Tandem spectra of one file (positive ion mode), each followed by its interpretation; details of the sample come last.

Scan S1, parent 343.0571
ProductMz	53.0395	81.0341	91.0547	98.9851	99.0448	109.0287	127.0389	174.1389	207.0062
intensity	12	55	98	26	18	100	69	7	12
ion	C4H5+	C5H5O+	C7H7+	H4O4P+	C5H7O2+	C6H5O2+	C6H7O3+	-	C6H8O6P+ (loss of C8H8O2)
Annotation?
Best ion formula, uncertain: C14H16O8P+. (p = 0.55). It comes off at 11.1 min.

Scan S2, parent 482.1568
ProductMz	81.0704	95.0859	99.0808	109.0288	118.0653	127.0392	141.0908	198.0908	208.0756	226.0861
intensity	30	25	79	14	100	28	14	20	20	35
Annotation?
Low-mass fragments fit 127.0392 C6H7O3+, 118.0653 C8H8N+, 109.0288 C6H5O2+, 99.0808 C6H11O+, 95.0859 C7H11+, 81.0704 C6H9+. It comes off at 11.1 min.

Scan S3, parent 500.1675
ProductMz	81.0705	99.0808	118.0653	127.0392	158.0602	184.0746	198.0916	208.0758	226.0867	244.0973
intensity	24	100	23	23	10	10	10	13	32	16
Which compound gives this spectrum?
Low-mass fragments fit 127.0392 C6H7O3+, 118.0653 C8H8N+, 99.0808 C6H11O+, 81.0705 C6H9+. Candidate ion formulas, none certain: C27H27NNaO7+ (89% of fragment height). It comes off at 11.1 min.

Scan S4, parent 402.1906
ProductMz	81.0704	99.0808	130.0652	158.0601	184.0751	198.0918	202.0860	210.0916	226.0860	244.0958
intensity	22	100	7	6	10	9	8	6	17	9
ion	C6H9+	C6H11O+	C9H8N+	C10H8NO+	-	C13H12NO+	-	C14H12NO+ (loss of C8H16O5)	-	-
Annotation?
Best ion formula, uncertain: C22H28NO6+. (p = 0.78). It comes off at 11.1 min.

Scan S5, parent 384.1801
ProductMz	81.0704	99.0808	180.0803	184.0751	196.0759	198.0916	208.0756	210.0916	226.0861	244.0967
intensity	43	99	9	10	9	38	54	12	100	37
ion	C6H9+	C6H11O+	-	-	C13H10NO+ (loss of C9H16O4)	C13H12NO+ (loss of C9H14O4)	C14H10NO+ (loss of C8H16O4)	C14H12NO+ (loss of C8H14O4)	C14H12NO2+ (loss of C8H14O3)	C14H14NO3+ (loss of C8H12O2)
What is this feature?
Likely formula C22H25NO5 ([M+H]+, ion C22H26NO5+). (p = 0.80). It comes off at 11.1 min.

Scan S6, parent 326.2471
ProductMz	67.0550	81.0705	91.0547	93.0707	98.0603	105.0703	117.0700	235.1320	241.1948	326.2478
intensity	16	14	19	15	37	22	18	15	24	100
ion	C5H7+	C6H9+	C7H7+	C7H9+	C5H8NO+	C8H9+	C9H9+	-	-	precursor
Annotation?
Best ion formula, uncertain: C22H32NO+. (p = 0.53). It comes off at 11.2 min.

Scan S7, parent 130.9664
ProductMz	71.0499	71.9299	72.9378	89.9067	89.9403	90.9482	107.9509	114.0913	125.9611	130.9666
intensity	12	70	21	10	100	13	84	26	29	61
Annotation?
Reads as inorganic or metal-containing ion. (p = 0.80). It comes off at 11.2 min.

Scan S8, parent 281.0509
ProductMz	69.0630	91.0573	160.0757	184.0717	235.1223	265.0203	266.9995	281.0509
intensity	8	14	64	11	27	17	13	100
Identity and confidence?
Reads as siloxane background ion. This scan alone may not settle the call. (p = 0.93). It comes off at 11.2 min.

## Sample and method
Organism or sample type: Caenorhabditis elegans
Instrument: Q Exactive HF
Study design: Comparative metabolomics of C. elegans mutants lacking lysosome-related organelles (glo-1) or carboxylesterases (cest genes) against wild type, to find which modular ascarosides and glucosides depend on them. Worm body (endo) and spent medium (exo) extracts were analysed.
Material: worm body (endo-metabolome)
Genotype: wild type (N2)
Method: MS2 acquisition: top5
Title: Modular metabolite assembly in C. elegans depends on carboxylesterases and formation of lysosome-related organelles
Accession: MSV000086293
